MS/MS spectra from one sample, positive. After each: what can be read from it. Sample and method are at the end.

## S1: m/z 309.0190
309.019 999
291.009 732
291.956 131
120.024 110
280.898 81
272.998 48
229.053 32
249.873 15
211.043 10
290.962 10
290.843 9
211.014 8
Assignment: No formula scored well. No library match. It comes off at 1032 s.

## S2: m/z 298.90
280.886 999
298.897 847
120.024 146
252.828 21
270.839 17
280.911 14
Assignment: Likely inorganic or metal-containing ion. It comes off at 1025 s.

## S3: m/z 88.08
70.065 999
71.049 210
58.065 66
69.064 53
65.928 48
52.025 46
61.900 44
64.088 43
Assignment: No formula scored well. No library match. It comes off at 1078 s.

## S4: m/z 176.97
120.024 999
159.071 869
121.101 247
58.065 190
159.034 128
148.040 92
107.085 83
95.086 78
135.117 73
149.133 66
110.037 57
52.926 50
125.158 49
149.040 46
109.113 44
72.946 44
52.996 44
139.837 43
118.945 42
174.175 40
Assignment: No formula scored well. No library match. It comes off at 1058 s.

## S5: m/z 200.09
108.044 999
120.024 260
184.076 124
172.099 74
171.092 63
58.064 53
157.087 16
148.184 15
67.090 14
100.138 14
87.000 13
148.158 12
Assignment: No formula scored well. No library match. It comes off at 1033 s.

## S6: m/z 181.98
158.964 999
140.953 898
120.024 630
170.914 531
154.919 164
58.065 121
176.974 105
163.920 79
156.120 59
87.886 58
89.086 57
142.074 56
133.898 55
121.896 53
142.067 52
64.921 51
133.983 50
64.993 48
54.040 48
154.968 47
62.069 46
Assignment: Likely inorganic or metal-containing ion. It comes off at 1045 s.

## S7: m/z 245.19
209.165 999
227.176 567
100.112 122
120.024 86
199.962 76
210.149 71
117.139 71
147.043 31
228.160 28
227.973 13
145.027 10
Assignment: No formula scored well. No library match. It comes off at 1080 s.

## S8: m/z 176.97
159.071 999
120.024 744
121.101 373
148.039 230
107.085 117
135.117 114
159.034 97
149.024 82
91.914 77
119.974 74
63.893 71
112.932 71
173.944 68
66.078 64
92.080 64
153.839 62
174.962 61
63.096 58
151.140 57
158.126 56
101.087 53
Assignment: No formula scored well. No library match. It comes off at 1121 s.

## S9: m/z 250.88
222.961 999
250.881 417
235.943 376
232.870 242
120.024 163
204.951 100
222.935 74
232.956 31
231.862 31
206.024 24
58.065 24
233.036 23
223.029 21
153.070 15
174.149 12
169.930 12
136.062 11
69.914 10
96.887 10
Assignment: Likely inorganic or metal-containing ion. It comes off at 1056 s.

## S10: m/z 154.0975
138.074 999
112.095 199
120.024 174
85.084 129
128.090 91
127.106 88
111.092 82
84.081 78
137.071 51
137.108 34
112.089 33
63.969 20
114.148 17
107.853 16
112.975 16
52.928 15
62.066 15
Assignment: No formula scored well. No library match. It comes off at 1081 s.

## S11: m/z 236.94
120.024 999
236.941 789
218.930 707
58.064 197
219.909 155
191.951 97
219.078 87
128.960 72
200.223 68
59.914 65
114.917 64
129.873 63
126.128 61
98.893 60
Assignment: Likely inorganic or metal-containing ion. It comes off at 1059 s.

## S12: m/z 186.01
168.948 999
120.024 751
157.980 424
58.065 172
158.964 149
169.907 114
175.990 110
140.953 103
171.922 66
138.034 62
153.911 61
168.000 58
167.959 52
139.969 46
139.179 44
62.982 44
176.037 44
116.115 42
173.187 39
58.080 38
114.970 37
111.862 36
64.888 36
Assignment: No formula scored well. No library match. It comes off at 1036 s.

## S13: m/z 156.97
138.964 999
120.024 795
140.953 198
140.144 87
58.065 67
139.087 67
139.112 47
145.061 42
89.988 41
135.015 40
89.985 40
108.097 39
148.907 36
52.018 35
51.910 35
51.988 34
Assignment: No formula scored well. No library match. It comes off at 1026 s.

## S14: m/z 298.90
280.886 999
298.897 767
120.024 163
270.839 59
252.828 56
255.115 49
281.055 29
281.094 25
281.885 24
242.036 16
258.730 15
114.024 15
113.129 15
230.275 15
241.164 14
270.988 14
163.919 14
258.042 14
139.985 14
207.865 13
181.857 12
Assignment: Likely inorganic or metal-containing ion. It comes off at 1092 s.

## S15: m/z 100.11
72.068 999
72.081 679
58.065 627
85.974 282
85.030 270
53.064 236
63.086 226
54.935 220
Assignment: No formula scored well. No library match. It comes off at 1054 s.

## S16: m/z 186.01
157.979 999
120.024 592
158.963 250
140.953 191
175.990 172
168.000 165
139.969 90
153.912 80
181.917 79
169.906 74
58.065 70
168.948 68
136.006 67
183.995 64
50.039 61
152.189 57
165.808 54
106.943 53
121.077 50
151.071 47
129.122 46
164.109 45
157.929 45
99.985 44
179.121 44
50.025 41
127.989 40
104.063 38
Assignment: No formula scored well. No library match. It comes off at 1101 s.

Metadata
Source given for the study: environmental samples
MS platform: LTQ Orbitrap Velos Pro
Material: stream water
Time: day 28
Microcosm type: biotic
Setting: Laurel stream
Treatment: DBNPA biocide
Health: hydraulic fracturing impacted
Study: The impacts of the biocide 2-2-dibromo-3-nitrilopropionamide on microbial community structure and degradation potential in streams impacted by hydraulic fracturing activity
Tags: DBNPA, small molecule, bromine, stream water, fracking, metabolite
Repository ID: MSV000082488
